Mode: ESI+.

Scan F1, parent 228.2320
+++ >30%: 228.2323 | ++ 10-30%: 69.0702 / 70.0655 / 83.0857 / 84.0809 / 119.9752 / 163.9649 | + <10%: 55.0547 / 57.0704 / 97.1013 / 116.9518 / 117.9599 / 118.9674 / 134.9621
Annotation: C14H30NO+; most likely C14H29NO as [M+H]+. No structure assigned. tR 321 s.
Annotated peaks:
  55.0547 C4H7+
  57.0704 C4H9+
  69.0702 C5H9+
  70.0655 C4H8N+
  83.0857 C6H11+
  84.0809 C5H10N+
  97.1013 C7H13+
  228.2323 precursor

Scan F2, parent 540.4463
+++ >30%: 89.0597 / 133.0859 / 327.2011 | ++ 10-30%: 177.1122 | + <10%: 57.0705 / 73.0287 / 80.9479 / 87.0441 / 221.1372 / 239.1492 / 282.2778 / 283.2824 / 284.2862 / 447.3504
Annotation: Tentatively CCCCCCCCCCCCCCOCCOCCOCCOCCOCCOCCOCCO or a related isomer (C28H58O8, [M+NH4]+). Class: Organooxygen compounds. tR 321 s.
Annotated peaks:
  239.1492 C10H23O6+
  327.2011 C14H31O8+
Structure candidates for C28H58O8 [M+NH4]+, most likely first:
  CCCCCCCCCCCCCCOCCOCCOCCOCCOCCOCCOCCO: 60%
  something else: 40%

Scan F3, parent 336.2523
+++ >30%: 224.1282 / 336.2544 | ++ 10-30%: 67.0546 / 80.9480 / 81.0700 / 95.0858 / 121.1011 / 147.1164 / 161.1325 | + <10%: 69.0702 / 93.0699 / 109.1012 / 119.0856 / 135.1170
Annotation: Best ion formula, uncertain: C20H34NO3+. tR 322 s.
Annotated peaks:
  67.0546 C5H7+
  69.0702 C5H9+
  81.0700 C6H9+
  93.0699 C7H9+
  95.0858 C7H11+
  109.1012 C8H13+
  119.0856 C9H11+
  121.1011 C9H13+
  135.1170 C10H15+
  147.1164 C11H15+
  161.1325 C12H17+
  224.1282 C12H18NO3+
  336.2544 precursor

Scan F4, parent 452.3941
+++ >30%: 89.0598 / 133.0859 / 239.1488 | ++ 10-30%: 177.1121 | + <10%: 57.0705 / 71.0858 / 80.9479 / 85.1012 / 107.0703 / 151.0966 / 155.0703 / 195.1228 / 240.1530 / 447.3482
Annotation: [M+NH4]+ of C24H50O6; probably CCCCCCCCCCCCCCOCCOCCOCCOCCOCCO or a near isomer. Class: Organooxygen compounds. tR 323 s.
Annotated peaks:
  57.0705 C4H9+
  71.0858 C5H11+
  107.0703 C4H11O3+
  151.0966 C6H15O4+
  195.1228 C8H19O5+
  239.1488 C10H23O6+
Structure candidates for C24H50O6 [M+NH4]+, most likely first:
  CCCCCCCCCCCCCCOCCOCCOCCOCCOCCO: 75%
  something else: 25%

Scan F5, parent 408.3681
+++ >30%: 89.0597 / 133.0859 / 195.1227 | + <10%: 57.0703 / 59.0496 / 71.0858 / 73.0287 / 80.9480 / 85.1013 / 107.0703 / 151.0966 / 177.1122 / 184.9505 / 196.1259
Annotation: Tentatively 2-[2-[2-(2-tetradecoxyethoxy)ethoxy]ethoxy]ethanol, CCCCCCCCCCCCCCOCCOCCOCCOCCO or a related isomer (C22H46O5, [M+NH4]+). Class: Organooxygen compounds. tR 324 s.
Annotated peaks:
  57.0703 C4H9+
  71.0858 C5H11+
  85.1013 C6H13+
  107.0703 C4H11O3+
  151.0966 C6H15O4+
  195.1227 C8H19O5+
Structure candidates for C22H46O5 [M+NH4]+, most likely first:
  2-[2-[2-(2-tetradecoxyethoxy)ethoxy]ethoxy]ethanol, CCCCCCCCCCCCCCOCCOCCOCCOCCO: 64%
  something else: 36%

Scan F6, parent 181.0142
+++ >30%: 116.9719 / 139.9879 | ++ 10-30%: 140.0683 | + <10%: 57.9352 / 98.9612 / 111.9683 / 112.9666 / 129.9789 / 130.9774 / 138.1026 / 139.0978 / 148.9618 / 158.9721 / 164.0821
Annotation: Likely inorganic or metal-containing ion. tR 324 s.

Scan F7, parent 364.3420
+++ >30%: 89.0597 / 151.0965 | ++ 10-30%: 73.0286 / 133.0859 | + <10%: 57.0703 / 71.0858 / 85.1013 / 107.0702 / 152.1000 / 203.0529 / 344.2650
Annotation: [M+NH4]+ of C20H42O4; probably 2-[2-(2-tetradecoxyethoxy)ethoxy]ethanol, CCCCCCCCCCCCCCOCCOCCOCCO or a near isomer. Class: Organooxygen compounds. tR 325 s.
Annotated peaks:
  57.0703 C4H9+
  71.0858 C5H11+
  73.0286 C3H5O2+
  107.0702 C4H11O3+
  151.0965 C6H15O4+
Structure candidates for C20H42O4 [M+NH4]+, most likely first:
  2-[2-(2-tetradecoxyethoxy)ethoxy]ethanol, CCCCCCCCCCCCCCOCCOCCOCCO: 71%
  something else: 29%

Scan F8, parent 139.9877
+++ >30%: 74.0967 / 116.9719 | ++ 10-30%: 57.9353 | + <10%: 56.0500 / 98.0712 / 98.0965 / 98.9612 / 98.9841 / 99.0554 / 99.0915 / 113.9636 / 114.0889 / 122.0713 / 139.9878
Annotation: Probably not a sample metabolite as such: nickel adduct ion, NiC4H6N2+. tR 326 s.

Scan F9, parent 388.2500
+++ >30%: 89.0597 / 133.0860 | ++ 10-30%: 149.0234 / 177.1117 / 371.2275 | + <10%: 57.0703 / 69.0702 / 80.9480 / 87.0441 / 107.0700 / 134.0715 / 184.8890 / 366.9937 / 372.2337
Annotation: C23H34NO4+; most likely C23H30O4 as [M+NH4]+. No structure assigned. A better scan would help confirm this. tR 328 s.
Annotated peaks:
  149.0234 C8H5O3+

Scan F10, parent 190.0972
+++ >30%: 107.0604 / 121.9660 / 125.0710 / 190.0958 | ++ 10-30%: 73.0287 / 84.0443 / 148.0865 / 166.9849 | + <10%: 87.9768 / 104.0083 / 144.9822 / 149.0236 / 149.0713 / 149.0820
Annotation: Mass differences fit C2H2O to 148.0865. By mass alone: 148.0865 C8H10N3+, 107.0604 C6H7N2+, 84.0443 C4H6NO+. Formula: undetermined. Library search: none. tR 329 s.

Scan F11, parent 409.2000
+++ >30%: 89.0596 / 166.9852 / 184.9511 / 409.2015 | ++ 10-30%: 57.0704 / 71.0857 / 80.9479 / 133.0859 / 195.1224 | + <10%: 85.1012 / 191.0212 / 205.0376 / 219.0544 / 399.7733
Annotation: Best ion formula, uncertain: C18H37N2O2S3+. A better scan would help confirm this. tR 330 s.

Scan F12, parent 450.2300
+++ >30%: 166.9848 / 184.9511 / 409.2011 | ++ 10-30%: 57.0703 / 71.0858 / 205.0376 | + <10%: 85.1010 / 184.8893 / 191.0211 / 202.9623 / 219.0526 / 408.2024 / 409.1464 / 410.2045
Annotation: By mass alone: 71.0858 C5H11+, 57.0703 C4H9+. Formula: undetermined. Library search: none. tR 330 s.

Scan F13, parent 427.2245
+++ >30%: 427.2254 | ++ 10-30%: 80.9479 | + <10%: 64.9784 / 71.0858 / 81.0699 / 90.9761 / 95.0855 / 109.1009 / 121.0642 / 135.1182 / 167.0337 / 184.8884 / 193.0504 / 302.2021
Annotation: Best ion formula, uncertain: C24H36KO4+. Another ion of the same compound would help confirm this. tR 332 s.
Annotated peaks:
  64.9784 C2H2K+
  71.0858 C5H11+
  81.0699 C6H9+
  95.0855 C7H11+
  109.1009 C8H13+
  121.0642 C8H9O+
  167.0337 C8H7O4+
  193.0504 C10H9O4+
  427.2254 precursor

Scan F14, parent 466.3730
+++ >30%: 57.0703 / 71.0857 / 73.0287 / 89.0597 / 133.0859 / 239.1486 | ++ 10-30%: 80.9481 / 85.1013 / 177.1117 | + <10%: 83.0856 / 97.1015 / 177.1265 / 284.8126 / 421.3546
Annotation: C24H52NO7+; most likely C24H48O7 as [M+NH4]+. No structure assigned. Class: Carboxylic acids and derivatives. tR 333 s.
Annotated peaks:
  57.0703 C4H9+
  71.0857 C5H11+
  73.0287 C3H5O2+
  85.1013 C6H13+
  177.1265 C12H17O+
  239.1486 C10H23O6+
  421.3546 C23H49O6+ (loss of CH3NO)
Structure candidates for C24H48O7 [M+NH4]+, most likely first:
  CCCCCCCCCCCCCC(=O)OCCOCCOCCOCCOCCO: 7%
  CCCCCCCCCCCCCOCCOCCOCCOCCOCCOC=O (in silico): 7%
  CCCCCCCCCCCCOCCOCCOCCOCCOCCOC(C)=O: 4%
  something else: 82%

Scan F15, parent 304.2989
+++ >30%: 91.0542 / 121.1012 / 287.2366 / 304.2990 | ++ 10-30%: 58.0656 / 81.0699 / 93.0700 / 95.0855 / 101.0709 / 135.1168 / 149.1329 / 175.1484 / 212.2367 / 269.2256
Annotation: Best ion formula, uncertain: C21H38N+. tR 333 s.
Annotated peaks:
  58.0656 C3H8N+
  81.0699 C6H9+
  91.0542 C7H7+
  93.0700 C7H9+
  95.0855 C7H11+
  121.1012 C9H13+
  135.1168 C10H15+
  149.1329 C11H17+
  175.1484 C13H19+
  212.2367 C14H30N+ (loss of C7H8)
  304.2990 precursor
Structure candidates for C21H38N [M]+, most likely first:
  Benzododecinium, CCCCCCCCCCCC[N+](C)(C)Cc1ccccc1: 26%
  something else: 74%

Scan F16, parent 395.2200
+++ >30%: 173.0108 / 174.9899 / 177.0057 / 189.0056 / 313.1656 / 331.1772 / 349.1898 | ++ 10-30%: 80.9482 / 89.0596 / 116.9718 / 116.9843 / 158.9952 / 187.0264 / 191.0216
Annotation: By mass alone: 89.0596 C4H9O2+. Formula: undetermined. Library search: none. tR 335 s.

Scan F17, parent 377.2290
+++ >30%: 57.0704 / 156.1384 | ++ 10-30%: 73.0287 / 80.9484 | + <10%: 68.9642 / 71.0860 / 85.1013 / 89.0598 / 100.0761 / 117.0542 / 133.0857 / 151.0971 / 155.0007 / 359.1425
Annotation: Best ion formula, uncertain: C20H34NaO5+. Another ion of the same compound would help confirm this. tR 335 s.
Annotated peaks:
  57.0704 C4H9+
  73.0287 C3H5O2+

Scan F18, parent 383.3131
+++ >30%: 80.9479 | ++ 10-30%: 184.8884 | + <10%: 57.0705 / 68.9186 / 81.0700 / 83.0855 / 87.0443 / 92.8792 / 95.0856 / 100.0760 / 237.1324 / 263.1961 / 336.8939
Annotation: By mass alone: 100.0760 C5H10NO+, 95.0856 C7H11+, 87.0443 C4H7O2+, 83.0855 C6H11+, 81.0700 C6H9+, 57.0705 C4H9+. Formula: undetermined. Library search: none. tR 336 s.

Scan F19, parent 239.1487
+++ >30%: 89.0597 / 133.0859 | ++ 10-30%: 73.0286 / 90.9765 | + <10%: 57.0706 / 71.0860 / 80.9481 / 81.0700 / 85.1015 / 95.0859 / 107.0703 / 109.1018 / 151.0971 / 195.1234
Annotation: Tentatively pentaethylene glycol, OCCOCCOCCOCCOCCO or a related isomer (C10H22O6, [M+H]+). tR 336 s.
Annotated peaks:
  57.0706 C4H9+
  71.0860 C5H11+
  73.0286 C3H5O2+
  81.0700 C6H9+
  85.1015 C6H13+
  89.0597 C4H9O2+
  95.0859 C7H11+
  133.0859 C6H13O3+
  195.1234 C8H19O5+ (loss of C2H4O)
Structure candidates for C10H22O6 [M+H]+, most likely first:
  pentaethylene glycol, OCCOCCOCCOCCOCCO: 20%
  something else: 80%

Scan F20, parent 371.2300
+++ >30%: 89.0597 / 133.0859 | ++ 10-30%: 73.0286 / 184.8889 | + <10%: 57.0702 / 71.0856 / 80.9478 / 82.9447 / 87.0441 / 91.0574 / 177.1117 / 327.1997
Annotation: [M+H]+ of C16H34O9; probably Octaethylene glycol, OCCOCCOCCOCCOCCOCCOCCOCCO or a near isomer. tR 337 s.
Annotated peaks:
  73.0286 C3H5O2+
  87.0441 C4H7O2+
  89.0597 C4H9O2+
  133.0859 C6H13O3+
  177.1117 C8H17O4+
  327.1997 C14H31O8+ (loss of C2H4O)
Structure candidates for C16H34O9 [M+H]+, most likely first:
  Octaethylene glycol, OCCOCCOCCOCCOCCOCCOCCOCCO: 46%
  something else: 54%

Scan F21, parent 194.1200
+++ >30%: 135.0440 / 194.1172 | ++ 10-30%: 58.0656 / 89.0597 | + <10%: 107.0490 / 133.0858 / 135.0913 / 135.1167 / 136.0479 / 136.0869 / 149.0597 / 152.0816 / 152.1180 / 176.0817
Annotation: C11H16NO2+; most likely C11H15NO2 as [M+H]+. No structure assigned. tR 338 s.
Annotated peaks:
  58.0656 C3H8N+
  107.0490 C7H7O+ (loss of C4H9NO)
  135.0440 C8H7O2+ (loss of C3H9N)
  194.1172 precursor

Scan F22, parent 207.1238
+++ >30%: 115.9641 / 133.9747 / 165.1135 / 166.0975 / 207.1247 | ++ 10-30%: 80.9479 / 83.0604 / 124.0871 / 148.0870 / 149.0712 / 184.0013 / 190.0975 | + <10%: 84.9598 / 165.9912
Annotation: Composition C10H15N4O+; not identified further. tR 339 s.
Annotated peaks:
  83.0604 C4H7N2+
  124.0871 C6H10N3+ (loss of C4H5NO)
  148.0870 C8H10N3+ (loss of C2H5NO)
  149.0712 C8H9N2O+ (loss of C2H6N2)
  165.1135 C8H13N4+ (loss of C2H2O)
  166.0975 C8H12N3O+ (loss of C2H3N)
  190.0975 C10H12N3O+ (loss of NH3)
  207.1247 precursor

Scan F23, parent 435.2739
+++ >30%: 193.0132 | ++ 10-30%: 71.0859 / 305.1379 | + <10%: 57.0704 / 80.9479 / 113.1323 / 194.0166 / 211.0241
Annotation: Candidate ion formulas, none certain: C25H39O6+ 0.82. Top candidate: [M+H]+ of C25H38O6. Assuming C25H39O6+: assigned ions: 305.1379 C17H21O5+, 211.0241 C9H7O6+, 193.0132 C9H5O5+, 71.0859 C5H11+, 57.0704 C4H9+. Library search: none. tR 340 s.

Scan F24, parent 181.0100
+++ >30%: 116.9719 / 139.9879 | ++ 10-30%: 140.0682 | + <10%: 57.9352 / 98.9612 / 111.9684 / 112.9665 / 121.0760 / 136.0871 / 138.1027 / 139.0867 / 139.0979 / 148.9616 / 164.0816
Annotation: Likely inorganic or metal-containing ion. A better scan would help confirm this. tR 340 s.

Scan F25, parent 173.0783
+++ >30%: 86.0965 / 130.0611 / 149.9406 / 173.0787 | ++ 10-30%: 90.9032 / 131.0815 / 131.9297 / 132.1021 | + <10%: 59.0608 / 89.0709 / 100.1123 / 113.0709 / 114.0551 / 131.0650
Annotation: By mass alone: 131.0815 C5H11N2O2+, 114.0551 C5H8NO2+, 113.0709 C5H9N2O+. Formula: undetermined. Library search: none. tR 341 s.

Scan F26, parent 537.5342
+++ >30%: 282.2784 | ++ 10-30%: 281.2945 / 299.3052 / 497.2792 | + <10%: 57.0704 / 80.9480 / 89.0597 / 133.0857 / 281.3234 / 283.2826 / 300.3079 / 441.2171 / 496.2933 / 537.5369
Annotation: Tentatively N-[2-(hexadecanoylamino)ethyl]hexadecanamide, CCCCCCCCCCCCCCCC(=O)NCCNC(=O)CCCCCCCCCCCCCCC or a related isomer (C34H68N2O2, [M+H]+). Class: Fatty Acyls. tR 341 s.
Annotated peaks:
  281.2945 C18H37N2+
  282.2784 C18H36NO+
  299.3052 C18H39N2O+
  537.5369 precursor
Structure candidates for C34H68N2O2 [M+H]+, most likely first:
  N-[2-(hexadecanoylamino)ethyl]hexadecanamide, CCCCCCCCCCCCCCCC(=O)NCCNC(=O)CCCCCCCCCCCCCCC: 67%
  something else: 33%

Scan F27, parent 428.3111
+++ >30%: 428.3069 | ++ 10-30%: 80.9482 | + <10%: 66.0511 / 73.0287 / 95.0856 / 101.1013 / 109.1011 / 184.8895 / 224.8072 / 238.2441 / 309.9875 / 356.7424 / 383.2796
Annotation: By mass alone: 109.1011 C8H13+, 95.0856 C7H11+, 73.0287 C3H5O2+. Formula: undetermined. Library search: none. tR 342 s.

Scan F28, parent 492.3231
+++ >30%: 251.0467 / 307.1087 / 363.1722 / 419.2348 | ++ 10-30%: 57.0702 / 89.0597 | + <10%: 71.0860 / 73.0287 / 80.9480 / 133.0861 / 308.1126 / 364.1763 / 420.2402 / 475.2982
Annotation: [M+NH4]+ of C28H43O4P; best candidate, uncertain: bis(2,4-ditert-butylphenyl) hydrogen phosphate, CC(C)(C)c1ccc(OP(=O)(O)Oc2ccc(C(C)(C)C)cc2C(C)(C)C)c(C(C)(C)C)c1. Class: Organic phosphoric acids and derivatives. tR 342 s.
Annotated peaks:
  57.0702 C4H9+
  251.0467 C12H12O4P+
  307.1087 C16H20O4P+
  363.1722 C20H28O4P+
  419.2348 C24H36O4P+ (loss of C4H11N)
  475.2982 C28H44O4P+ (loss of NH3)
Structure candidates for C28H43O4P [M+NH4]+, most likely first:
  bis(2,4-ditert-butylphenyl) hydrogen phosphate, CC(C)(C)c1ccc(OP(=O)(O)Oc2ccc(C(C)(C)C)cc2C(C)(C)C)c(C(C)(C)C)c1: 63%
  bis(2,6-ditert-butylphenyl) hydrogen phosphate, CC(C)(C)c1cccc(C(C)(C)C)c1OP(=O)(O)Oc1c(C(C)(C)C)cccc1C(C)(C)C: 4%
  bis(3,5-ditert-butylphenyl) hydrogen phosphate, CC(C)(C)c1cc(OP(=O)(O)Oc2cc(C(C)(C)C)cc(C(C)(C)C)c2)cc(C(C)(C)C)c1: 3%
  something else: 30%

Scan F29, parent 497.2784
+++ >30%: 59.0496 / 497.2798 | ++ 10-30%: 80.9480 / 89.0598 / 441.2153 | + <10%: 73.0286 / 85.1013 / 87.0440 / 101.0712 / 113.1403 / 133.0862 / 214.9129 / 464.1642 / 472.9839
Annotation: [M+H]+ of C24H40N4O5S; best candidate, uncertain: Cc1c(C)c(S(=O)(=O)NC(N)=NCCCC(N)C(=O)OC(C)(C)C)c(C)c2c1OC(C)(C)CC2. A better scan would help confirm this. tR 343 s.
Annotated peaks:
  59.0496 C3H7O+
  73.0286 C3H5O2+
  85.1013 C6H13+
  87.0440 C4H7O2+
  101.0712 C4H9N2O+
  441.2153 C20H33N4O5S+ (loss of C4H8)
  497.2798 precursor
Structure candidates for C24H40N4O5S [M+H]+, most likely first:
  Cc1c(C)c(S(=O)(=O)NC(N)=NCCCC(N)C(=O)OC(C)(C)C)c(C)c2c1OC(C)(C)CC2: 57%
  something else: 43%

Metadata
Source given for the study: environmental samples
Mass spectrometer: Q Exactive
Preparation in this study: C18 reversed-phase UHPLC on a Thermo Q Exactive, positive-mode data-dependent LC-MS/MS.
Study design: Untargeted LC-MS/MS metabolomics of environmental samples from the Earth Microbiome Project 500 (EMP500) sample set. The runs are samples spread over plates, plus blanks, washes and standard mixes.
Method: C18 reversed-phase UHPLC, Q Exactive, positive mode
Data set: EMP 500 Metabolomics
